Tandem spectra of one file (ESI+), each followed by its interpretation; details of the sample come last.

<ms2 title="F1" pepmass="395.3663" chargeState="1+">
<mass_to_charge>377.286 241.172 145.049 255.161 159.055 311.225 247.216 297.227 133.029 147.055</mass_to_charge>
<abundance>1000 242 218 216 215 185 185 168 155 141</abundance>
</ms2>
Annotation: Best ion formula, uncertain: C29H47+. This scan alone may not settle the call. Much of the strong signal is not assigned to this ion. Elutes at 671 s.

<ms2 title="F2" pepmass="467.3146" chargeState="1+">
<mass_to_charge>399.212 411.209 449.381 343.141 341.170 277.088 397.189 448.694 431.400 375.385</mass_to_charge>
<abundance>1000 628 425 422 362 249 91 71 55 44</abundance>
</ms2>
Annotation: Best ion formula, uncertain: C30H43O4+. This scan alone may not settle the call. Much of the strong signal is not assigned to this ion. Elutes at 673 s.

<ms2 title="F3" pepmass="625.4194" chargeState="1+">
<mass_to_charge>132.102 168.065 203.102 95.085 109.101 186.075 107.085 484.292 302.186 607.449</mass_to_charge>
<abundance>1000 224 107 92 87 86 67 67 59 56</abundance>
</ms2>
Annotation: Best ion formula, uncertain: C37H57N2O6+. This scan alone may not settle the call. Confidence 0.73. Elutes at 673 s.

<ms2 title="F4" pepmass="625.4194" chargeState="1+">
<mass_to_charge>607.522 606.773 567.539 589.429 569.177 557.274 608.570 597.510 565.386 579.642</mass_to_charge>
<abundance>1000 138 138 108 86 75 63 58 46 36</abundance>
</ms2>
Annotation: Best ion formula, uncertain: C37H57N2O6+. This scan alone may not settle the call. Much of the strong signal is not assigned to this ion. Elutes at 673 s.

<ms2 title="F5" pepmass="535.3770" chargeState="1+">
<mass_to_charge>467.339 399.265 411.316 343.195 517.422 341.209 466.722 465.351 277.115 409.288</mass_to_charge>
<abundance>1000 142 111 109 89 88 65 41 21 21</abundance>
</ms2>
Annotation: Best ion formula, uncertain: C35H51O4+. This scan alone may not settle the call. Much of the strong signal is not assigned to this ion. Elutes at 675 s.

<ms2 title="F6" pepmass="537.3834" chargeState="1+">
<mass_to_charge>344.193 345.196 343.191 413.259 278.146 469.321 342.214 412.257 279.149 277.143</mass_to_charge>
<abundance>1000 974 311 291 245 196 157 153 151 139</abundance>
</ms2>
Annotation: Best ion formula, uncertain: C35H51O4+. What was isolated is the M+2 isotope of that ion. Elutes at 676 s.

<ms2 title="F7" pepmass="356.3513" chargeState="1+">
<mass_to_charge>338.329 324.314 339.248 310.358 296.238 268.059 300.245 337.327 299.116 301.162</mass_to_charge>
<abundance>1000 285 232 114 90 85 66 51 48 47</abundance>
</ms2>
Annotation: Best ion formula, uncertain: C22H46NO2+. Elutes at 677 s.

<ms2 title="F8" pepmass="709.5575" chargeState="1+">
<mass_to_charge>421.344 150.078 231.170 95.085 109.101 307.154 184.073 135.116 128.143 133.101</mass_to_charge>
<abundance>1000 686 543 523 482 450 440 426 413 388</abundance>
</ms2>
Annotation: By mass alone: 135.116 C10H15+, 109.101 C8H13+, 95.085 C7H11+. Elutes at 679 s.

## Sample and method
Source given for the study: soil microbial community
MS platform: LTQ Orbitrap Velos Pro
Method: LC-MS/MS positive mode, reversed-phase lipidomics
Treatment: dry soil, no rewetting
Material: arid grassland soil
Time: 0 min after wet-up
Study: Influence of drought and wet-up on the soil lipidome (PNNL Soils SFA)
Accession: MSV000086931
